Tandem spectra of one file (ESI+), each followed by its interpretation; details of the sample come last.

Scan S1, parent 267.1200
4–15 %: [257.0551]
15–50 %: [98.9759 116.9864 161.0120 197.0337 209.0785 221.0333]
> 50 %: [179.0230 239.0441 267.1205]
Tentative composition C12H20NaO5+. This spectrum alone may not be enough to confirm it. Some main peaks are unassigned, so the spectrum may be mixed.

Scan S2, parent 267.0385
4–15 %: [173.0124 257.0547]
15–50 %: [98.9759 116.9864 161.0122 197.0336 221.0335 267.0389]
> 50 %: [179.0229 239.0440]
Likely metal adduct ion.

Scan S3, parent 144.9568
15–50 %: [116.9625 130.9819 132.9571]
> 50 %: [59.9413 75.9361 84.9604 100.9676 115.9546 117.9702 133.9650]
Likely inorganic or metal-containing ion.

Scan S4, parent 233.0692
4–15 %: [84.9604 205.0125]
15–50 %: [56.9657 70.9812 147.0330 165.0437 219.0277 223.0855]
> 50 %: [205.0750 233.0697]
Probably not a sample metabolite as such: calcium adduct ion, CaC8H17O5+.

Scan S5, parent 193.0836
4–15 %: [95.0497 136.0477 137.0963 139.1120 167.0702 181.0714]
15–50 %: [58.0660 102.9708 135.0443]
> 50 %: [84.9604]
Small ions: 137.0963 C9H13O+, 95.0497 C6H7O+.

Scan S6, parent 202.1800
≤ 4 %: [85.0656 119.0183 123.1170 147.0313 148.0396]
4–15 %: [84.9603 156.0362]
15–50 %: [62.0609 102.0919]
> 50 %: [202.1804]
[M+H]+ of C11H23NO2; best candidate, uncertain: 4-Hydroxy-1-(2-hydroxyethyl)-2,2,6,6-tetramethylpiperidine, CC1(C)CC(O)CC(C)(C)N1CCO. This spectrum alone may not be enough to confirm it.
Ranked candidates for C11H23NO2 [M+H]+: 4-Hydroxy-1-(2-hydroxyethyl)-2,2,6,6-tetramethylpiperidine, CC1(C)CC(O)CC(C)(C)N1CCO, p=0.54; 1-(2-hydroxyethyl)-2,2,5,6-tetramethylpiperidin-4-ol, CC1C(O)CC(C)(C)N(CCO)C1C, p=0.03; 1-(2-hydroxyethyl)-2,2,5,5-tetramethylpiperidin-4-ol, CC1(C)CN(CCO)C(C)(C)CC1O, p=0.03; other, p=0.40

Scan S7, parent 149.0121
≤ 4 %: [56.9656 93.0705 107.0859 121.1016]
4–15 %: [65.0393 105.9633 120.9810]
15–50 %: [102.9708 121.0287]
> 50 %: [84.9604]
Losses from the precursor: C2H6O to 102.9708.

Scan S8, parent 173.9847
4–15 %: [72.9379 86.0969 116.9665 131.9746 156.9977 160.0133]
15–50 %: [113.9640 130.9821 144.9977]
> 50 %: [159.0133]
Likely inorganic or metal-containing ion.

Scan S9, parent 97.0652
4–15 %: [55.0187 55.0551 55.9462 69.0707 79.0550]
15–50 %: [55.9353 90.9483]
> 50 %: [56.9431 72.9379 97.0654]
Losses from the precursor: H2O to 79.0550. Small ions: 79.0550 C6H7+.

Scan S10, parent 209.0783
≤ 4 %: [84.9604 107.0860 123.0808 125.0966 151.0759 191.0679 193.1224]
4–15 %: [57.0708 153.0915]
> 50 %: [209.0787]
Losses from the precursor: H2O to 191.0679. Tentative composition C9H14NaO4+. This spectrum alone may not be enough to confirm it.

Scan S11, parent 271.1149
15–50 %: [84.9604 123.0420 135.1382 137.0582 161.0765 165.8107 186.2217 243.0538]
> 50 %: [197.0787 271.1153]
Tentative composition C11H20NaO6+. This spectrum alone may not be enough to confirm it.

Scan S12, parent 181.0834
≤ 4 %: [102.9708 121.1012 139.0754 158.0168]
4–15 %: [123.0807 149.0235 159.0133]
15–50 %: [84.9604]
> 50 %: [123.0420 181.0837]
Tentative composition C8H14NaO3+.
Ranked candidates for C8H14O3 [M+Na]+: 1-hydroxypropyl 2-methylbut-2-enoate, CC=C(C)C(=O)OC(O)CC, p=0.27; 4-hydroxy-4-methylheptane-2,6-dione, CC(=O)CC(C)(O)CC(C)=O, p=0.09; 1-hydroxypropyl 3-methylbut-2-enoate, CCC(O)OC(=O)C=C(C)C, p=0.07; 6-hydroxy-6-methylheptane-2,4-dione, CC(=O)CC(=O)CC(C)(C)O, p=0.06; other, p=0.51

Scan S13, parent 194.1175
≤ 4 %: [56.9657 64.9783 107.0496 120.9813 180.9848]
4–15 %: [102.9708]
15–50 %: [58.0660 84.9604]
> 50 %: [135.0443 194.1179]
Losses from the precursor: C3H9N to 135.0443. [M]+ of C11H16NO2; best candidate, uncertain: (4-carboxyphenyl)methyl-trimethylazanium, C[N+](C)(C)Cc1ccc(C(=O)O)cc1.
Ranked candidates for C11H16NO2 [M]+: (4-carboxyphenyl)methyl-trimethylazanium, C[N+](C)(C)Cc1ccc(C(=O)O)cc1, p=0.53; (3-carboxyphenyl)methyl-trimethylazanium, C[N+](C)(C)Cc1cccc(C(=O)O)c1, p=0.05; other, p=0.42

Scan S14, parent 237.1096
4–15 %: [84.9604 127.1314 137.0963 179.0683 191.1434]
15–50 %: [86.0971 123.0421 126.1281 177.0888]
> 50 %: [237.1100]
Losses from the precursor: C2H4O2 to 177.0888. Small ions: 137.0963 C9H13O+.

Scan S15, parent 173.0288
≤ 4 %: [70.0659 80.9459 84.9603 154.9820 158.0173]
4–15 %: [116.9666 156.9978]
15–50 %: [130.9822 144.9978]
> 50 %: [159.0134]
Probably not a sample metabolite as such: magnesium adduct ion, MgC4H6N4ONa+.

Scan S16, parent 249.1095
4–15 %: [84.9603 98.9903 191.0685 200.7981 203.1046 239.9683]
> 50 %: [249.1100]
Losses from the precursor: CH2O2 to 203.1046. Tentative composition C12H18NaO4+. This spectrum alone may not be enough to confirm it.

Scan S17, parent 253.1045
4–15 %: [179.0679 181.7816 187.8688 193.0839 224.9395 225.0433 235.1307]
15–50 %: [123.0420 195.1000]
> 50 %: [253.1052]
Losses from the precursor: C2H4O2 to 193.0839. Tentative composition C11H18NaO5+. This spectrum alone may not be enough to confirm it.

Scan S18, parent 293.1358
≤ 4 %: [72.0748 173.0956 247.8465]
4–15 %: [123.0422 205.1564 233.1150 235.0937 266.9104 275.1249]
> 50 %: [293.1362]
Losses from the precursor: C2H4O2 to 233.1150. Tentative composition C14H22NaO5+. A better scan would help confirm this.

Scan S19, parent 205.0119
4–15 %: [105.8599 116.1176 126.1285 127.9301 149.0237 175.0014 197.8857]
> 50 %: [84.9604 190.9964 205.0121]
Losses from the precursor: CH2O to 175.0014. Small ions: 149.0237 C8H5O3+. Possible markers: 149.0237 (phthalate).

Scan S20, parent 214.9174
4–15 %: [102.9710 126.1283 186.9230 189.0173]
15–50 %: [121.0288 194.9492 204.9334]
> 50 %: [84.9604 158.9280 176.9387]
Likely inorganic or metal-containing ion.

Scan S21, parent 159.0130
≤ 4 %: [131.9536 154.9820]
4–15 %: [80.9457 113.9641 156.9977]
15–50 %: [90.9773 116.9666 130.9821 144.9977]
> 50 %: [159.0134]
Likely inorganic or metal-containing ion.

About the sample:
Mass spectrometer: Q Exactive
Preparation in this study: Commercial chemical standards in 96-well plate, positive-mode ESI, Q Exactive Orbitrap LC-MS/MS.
This injection: material: GALACTITOL; method: positive ESI, Q Exactive Orbitrap; run type: standard
Study: MSMS-Chooser - GNPS00005
